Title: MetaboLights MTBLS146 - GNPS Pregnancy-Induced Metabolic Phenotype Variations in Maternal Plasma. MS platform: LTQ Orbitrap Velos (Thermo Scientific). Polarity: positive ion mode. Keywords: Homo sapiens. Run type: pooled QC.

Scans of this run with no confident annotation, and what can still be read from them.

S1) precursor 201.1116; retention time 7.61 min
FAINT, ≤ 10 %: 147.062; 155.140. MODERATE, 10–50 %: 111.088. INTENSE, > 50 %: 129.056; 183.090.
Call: Ion formula probably C10H17O4+. This scan alone may not settle the call. Much of the strong signal is not assigned to this ion.

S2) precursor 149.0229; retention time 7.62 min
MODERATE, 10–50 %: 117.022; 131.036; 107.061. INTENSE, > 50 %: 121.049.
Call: Ion formula probably C8H5O3+. This scan alone may not settle the call. Much of the strong signal is not assigned to this ion.

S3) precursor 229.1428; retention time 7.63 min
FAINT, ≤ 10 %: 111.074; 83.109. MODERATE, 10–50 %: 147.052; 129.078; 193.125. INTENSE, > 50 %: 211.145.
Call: Ion formula probably C12H21O4+. This scan alone may not settle the call. Much of the strong signal is not assigned to this ion.

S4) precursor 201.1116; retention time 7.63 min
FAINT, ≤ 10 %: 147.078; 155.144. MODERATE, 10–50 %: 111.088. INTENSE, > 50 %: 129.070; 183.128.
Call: Ion formula probably C10H17O4+. This scan alone may not settle the call. Much of the strong signal is not assigned to this ion.

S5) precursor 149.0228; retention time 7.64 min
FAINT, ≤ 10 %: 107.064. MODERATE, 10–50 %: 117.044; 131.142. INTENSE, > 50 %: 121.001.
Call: Ion formula probably C8H5O3+. This scan alone may not settle the call. Much of the strong signal is not assigned to this ion.

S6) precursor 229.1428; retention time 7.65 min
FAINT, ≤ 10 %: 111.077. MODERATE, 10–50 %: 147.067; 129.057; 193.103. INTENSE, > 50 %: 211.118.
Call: Ion formula probably C12H21O4+. This scan alone may not settle the call. Much of the strong signal is not assigned to this ion.

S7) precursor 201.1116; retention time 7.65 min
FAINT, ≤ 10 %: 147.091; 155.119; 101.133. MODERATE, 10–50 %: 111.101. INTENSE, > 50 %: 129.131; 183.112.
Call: Ion formula probably C10H17O4+. This scan alone may not settle the call. Much of the strong signal is not assigned to this ion.

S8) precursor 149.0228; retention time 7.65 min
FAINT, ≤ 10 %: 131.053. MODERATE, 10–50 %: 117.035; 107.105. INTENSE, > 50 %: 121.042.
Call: Ion formula probably C8H5O3+. This scan alone may not settle the call. Much of the strong signal is not assigned to this ion.
